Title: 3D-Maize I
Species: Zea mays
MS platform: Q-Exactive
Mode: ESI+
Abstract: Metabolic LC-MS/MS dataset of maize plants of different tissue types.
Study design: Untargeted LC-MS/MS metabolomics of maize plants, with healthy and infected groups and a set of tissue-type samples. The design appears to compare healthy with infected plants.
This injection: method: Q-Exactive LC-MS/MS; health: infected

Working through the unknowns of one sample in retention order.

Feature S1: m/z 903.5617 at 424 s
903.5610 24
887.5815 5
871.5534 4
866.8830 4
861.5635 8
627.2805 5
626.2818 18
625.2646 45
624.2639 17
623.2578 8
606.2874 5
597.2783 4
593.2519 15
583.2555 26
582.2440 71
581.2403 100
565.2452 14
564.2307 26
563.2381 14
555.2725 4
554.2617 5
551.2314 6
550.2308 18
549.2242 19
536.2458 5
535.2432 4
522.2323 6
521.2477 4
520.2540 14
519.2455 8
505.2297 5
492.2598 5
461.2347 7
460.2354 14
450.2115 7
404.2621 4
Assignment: Ion C55H75N4O7+, likely [M+H]+ of C55H74N4O7; structure open. Likely class: Tetrapyrroles and derivatives. This scan alone may not settle the call.
Candidates for C55H74N4O7 [M+H]+, with the chance of each: 0.15 C=Cc1c(C)c2cc3nc(c4c5nc(cc6[nH]c(cc1[nH]2)c(C)c6CC)C(C)=C5C(=O)OC4(O)C(=O)OC)C(CCC(=O)OCC=C(C)CCCC(C)CCCC(C)CCCC(C)C)C3C; 0.03 C=Cc1c(C)c2cc3nc(c4c5nc(cc6[nH]c(cc1[nH]2)c(C)c6CC)C(C)=C5C1(O)OOC41C(=O)OC)C(CCC(=O)OCC=C(C)CCCC(C)CCCC(C)CCCC(C)C)C3C; 0.82 not listed
Annotated peaks: 903.5610 C55H75N4O7+ precursor; 627.2805 C35H39N4O7+; 625.2646 C35H37N4O7+; 606.2874 C38H40NO6+; 593.2519 C37H37O7+; 583.2555 C33H35N4O6+; 581.2403 C33H33N4O6+; 565.2452 C33H33N4O5+; 549.2242 C33H31N3O5+•; 536.2458 C34H34NO5+; 535.2432 C30H35N2O7+; 460.2354 C25H34NO7+

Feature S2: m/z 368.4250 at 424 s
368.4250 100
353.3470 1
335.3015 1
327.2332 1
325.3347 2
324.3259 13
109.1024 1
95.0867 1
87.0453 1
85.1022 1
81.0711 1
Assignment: Tentative composition C25H54N+. This scan alone may not settle the call.

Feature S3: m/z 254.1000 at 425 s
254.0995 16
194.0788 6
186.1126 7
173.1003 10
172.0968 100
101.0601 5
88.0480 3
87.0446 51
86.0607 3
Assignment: Tentatively 2-[acetyl(2-acetyloxyethyl)amino]ethyl acetate, CC(=O)OCCN(CCOC(C)=O)C(C)=O (C10H17NO5, [M+Na]+). Likely class: Carboxylic acids and derivatives.
Candidates for C10H17NO5 [M+Na]+, with the chance of each: 0.65 2-[acetyl(2-acetyloxyethyl)amino]ethyl acetate, CC(=O)OCCN(CCOC(C)=O)C(C)=O; 0.35 not listed
Annotated peaks: 254.0995 C10H17NNaO5+ precursor; 194.0788 C8H13NNaO3+ loss of C2H4O2; 186.1126 C9H16NO3+ loss of CHNaO2; 172.0968 C8H14NO3+ loss of C2H3NaO2; 101.0601 C5H9O2+; 87.0446 C4H7O2+

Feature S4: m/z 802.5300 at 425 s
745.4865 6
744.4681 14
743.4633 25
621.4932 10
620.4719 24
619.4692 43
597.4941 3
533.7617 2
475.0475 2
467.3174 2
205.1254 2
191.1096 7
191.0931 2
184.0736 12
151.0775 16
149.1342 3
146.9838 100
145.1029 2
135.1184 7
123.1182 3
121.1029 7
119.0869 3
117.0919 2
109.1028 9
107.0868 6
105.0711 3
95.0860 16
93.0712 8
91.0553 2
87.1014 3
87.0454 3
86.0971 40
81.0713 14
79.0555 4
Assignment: Low-mass fragments fit 95.0860 C7H11+, 86.0971 C5H12N+. No confident formula. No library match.

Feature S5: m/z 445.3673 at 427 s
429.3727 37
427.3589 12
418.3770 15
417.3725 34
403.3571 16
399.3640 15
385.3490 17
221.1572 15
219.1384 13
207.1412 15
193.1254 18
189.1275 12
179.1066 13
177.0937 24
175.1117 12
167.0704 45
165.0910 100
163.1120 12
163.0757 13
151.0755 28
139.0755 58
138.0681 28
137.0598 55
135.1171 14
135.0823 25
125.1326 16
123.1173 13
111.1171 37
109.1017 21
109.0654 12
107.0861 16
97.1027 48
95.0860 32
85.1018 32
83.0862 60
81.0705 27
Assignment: Tentative composition C29H49O3+. This scan alone may not settle the call.
Annotated peaks: 427.3589 C29H47O2+ loss of H2O; 417.3725 C28H49O2+ loss of CO; 403.3571 C27H47O2+ loss of C2H2O; 399.3640 C28H47O+ loss of CH2O2; 219.1384 C14H19O2+; 189.1275 C13H17O+; 179.1066 C11H15O2+; 175.1117 C12H15O+; 167.0704 C9H11O3+; 165.0910 C10H13O2+; 163.1120 C11H15O+; 163.0757 C10H11O2+; 151.0755 C9H11O2+; 139.0755 C8H11O2+; 138.0681 C8H10O2+•; 137.0598 C8H9O2+; 135.1171 C10H15+; 125.1326 C9H17+; 123.1173 C9H15+; 111.1171 C8H15+; 109.1017 C8H13+; 109.0654 C7H9O+; 107.0861 C8H11+; 95.0860 C7H11+; 85.1018 C6H13+; 83.0862 C6H11+; 81.0705 C6H9+

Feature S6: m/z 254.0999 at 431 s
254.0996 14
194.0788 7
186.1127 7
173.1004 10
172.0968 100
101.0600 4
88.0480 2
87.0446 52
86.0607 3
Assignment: Tentatively 2-[acetyl(2-acetyloxyethyl)amino]ethyl acetate, CC(=O)OCCN(CCOC(C)=O)C(C)=O (C10H17NO5, [M+Na]+). Likely class: Carboxylic acids and derivatives.
Candidates for C10H17NO5 [M+Na]+, with the chance of each: 0.65 2-[acetyl(2-acetyloxyethyl)amino]ethyl acetate, CC(=O)OCCN(CCOC(C)=O)C(C)=O; 0.35 not listed
Annotated peaks: 254.0996 C10H17NNaO5+ precursor; 194.0788 C8H13NNaO3+ loss of C2H4O2; 186.1127 C9H16NO3+ loss of CHNaO2; 172.0968 C8H14NO3+ loss of C2H3NaO2; 101.0600 C5H9O2+; 87.0446 C4H7O2+

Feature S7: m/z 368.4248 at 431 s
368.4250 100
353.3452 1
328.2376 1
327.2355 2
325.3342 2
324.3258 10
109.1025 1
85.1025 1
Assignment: Tentative composition C25H54N+. This scan alone may not settle the call.

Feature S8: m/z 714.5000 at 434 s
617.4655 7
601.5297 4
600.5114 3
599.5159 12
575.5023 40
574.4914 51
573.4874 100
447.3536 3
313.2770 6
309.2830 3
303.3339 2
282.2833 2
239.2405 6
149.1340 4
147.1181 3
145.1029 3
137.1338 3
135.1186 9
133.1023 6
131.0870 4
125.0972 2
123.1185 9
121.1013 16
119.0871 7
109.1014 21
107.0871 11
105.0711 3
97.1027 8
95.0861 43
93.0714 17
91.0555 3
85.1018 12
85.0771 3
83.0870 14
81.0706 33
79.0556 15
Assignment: Low-mass fragments fit 121.1013 C9H13+, 109.1014 C8H13+, 95.0861 C7H11+, 85.1018 C6H13+, 81.0706 C6H9+. No confident formula. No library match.

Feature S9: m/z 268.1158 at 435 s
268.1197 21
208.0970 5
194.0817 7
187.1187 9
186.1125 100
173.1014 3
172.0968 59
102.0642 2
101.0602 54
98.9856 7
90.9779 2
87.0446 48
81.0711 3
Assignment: Ion C11H19NNaO5+, likely [M+Na]+ of C11H19NO5; structure open. Likely class: Carboxylic acids and derivatives. Another ion of the same compound would help confirm this.
Annotated peaks: 208.0970 C11H14NO3+ loss of H5NaO2; 194.0817 C10H12NO3+ loss of CH7NaO2; 186.1125 C9H16NO3+ loss of C2H3NaO2; 172.0968 C8H14NO3+ loss of C3H5NaO2; 101.0602 C5H9O2+; 87.0446 C4H7O2+

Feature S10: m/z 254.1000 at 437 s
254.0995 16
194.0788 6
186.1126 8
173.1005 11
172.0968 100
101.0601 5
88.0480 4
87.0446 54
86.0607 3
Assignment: Tentatively 2-[acetyl(2-acetyloxyethyl)amino]ethyl acetate, CC(=O)OCCN(CCOC(C)=O)C(C)=O (C10H17NO5, [M+Na]+). Likely class: Carboxylic acids and derivatives.
Candidates for C10H17NO5 [M+Na]+, with the chance of each: 0.65 2-[acetyl(2-acetyloxyethyl)amino]ethyl acetate, CC(=O)OCCN(CCOC(C)=O)C(C)=O; 0.35 not listed
Annotated peaks: 254.0995 C10H17NNaO5+ precursor; 194.0788 C8H13NNaO3+ loss of C2H4O2; 186.1126 C9H16NO3+ loss of CHNaO2; 172.0968 C8H14NO3+ loss of C2H3NaO2; 101.0601 C5H9O2+; 87.0446 C4H7O2+

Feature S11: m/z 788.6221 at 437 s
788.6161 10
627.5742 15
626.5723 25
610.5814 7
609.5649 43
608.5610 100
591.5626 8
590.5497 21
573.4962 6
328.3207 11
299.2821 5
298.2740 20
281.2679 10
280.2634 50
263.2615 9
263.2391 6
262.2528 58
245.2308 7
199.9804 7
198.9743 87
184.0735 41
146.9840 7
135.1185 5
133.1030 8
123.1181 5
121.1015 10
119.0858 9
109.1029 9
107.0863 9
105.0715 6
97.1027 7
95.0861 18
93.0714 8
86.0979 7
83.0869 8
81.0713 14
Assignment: Mass differences fit C6H10O5 to 626.5723, C6H12O6 to 608.5610. Low-mass fragments fit 121.1015 C9H13+, 119.0858 C9H11+, 107.0863 C8H11+, 95.0861 C7H11+. No confident formula. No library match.

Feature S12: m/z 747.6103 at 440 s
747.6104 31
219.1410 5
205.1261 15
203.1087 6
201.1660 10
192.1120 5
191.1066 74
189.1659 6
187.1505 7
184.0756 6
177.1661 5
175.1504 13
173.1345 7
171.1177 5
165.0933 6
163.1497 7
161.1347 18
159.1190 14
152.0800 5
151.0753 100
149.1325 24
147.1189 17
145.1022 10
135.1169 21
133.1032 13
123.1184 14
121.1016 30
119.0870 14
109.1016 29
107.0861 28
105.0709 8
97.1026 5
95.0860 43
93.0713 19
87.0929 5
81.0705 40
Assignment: Low-mass fragments fit 149.1325 C11H17+, 135.1169 C10H15+, 121.1016 C9H13+, 109.1016 C8H13+, 107.0861 C8H11+, 95.0860 C7H11+, 81.0705 C6H9+. No confident formula. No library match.

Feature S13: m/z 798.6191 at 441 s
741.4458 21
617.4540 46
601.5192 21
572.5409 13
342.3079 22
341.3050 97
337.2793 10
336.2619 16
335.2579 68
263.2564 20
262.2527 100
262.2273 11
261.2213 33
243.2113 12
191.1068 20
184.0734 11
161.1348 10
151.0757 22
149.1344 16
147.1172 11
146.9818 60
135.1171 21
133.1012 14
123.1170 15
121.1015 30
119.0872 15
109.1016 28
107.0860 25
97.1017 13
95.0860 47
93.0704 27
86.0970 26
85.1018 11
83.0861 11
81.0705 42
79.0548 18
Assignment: Low-mass fragments fit 147.1172 C11H15+, 135.1171 C10H15+, 133.1012 C10H13+, 123.1170 C9H15+, 121.1015 C9H13+, 109.1016 C8H13+, 107.0860 C8H11+, 97.1017 C7H13+, 95.0860 C7H11+, 93.0704 C7H9+, 86.0970 C5H12N+, 85.1018 C6H13+, 83.0861 C6H11+, 81.0705 C6H9+, 79.0548 C6H7+. No confident formula. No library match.

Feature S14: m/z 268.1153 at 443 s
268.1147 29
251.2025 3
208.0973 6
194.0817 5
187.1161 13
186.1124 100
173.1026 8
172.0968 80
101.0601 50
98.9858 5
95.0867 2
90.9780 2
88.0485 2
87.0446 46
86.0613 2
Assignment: Ion C11H19NNaO5+, likely [M+Na]+ of C11H19NO5; structure open. Likely class: Carboxylic acids and derivatives. Another ion of the same compound would help confirm this.
Annotated peaks: 268.1147 C11H19NNaO5+ precursor; 208.0973 C11H14NO3+ loss of H5NaO2; 194.0817 C10H12NO3+ loss of CH7NaO2; 186.1124 C9H16NO3+ loss of C2H3NaO2; 172.0968 C8H14NO3+ loss of C3H5NaO2; 101.0601 C5H9O2+; 87.0446 C4H7O2+

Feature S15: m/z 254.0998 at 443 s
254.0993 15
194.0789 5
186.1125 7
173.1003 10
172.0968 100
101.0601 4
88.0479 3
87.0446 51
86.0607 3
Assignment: Tentatively 2-[acetyl(2-acetyloxyethyl)amino]ethyl acetate, CC(=O)OCCN(CCOC(C)=O)C(C)=O (C10H17NO5, [M+Na]+). Likely class: Carboxylic acids and derivatives.
Candidates for C10H17NO5 [M+Na]+, with the chance of each: 0.65 2-[acetyl(2-acetyloxyethyl)amino]ethyl acetate, CC(=O)OCCN(CCOC(C)=O)C(C)=O; 0.35 not listed
Annotated peaks: 254.0993 C10H17NNaO5+ precursor; 194.0789 C8H13NNaO3+ loss of C2H4O2; 186.1125 C9H16NO3+ loss of CHNaO2; 172.0968 C8H14NO3+ loss of C2H3NaO2; 101.0601 C5H9O2+; 87.0446 C4H7O2+

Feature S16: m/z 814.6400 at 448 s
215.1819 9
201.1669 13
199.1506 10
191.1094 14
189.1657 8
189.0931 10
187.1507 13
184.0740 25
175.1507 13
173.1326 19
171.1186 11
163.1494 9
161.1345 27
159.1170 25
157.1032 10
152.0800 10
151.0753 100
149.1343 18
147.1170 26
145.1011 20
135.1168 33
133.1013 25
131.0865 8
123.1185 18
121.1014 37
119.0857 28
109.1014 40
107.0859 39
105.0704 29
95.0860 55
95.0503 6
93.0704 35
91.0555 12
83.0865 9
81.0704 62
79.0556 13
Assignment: Low-mass fragments fit 173.1326 C13H17+, 159.1170 C12H15+, 147.1170 C11H15+, 145.1011 C11H13+, 135.1168 C10H15+, 133.1013 C10H13+, 121.1014 C9H13+, 119.0857 C9H11+, 109.1014 C8H13+, 107.0859 C8H11+, 105.0704 C8H9+, 95.0860 C7H11+, 93.0704 C7H9+, 81.0704 C6H9+. No confident formula. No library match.
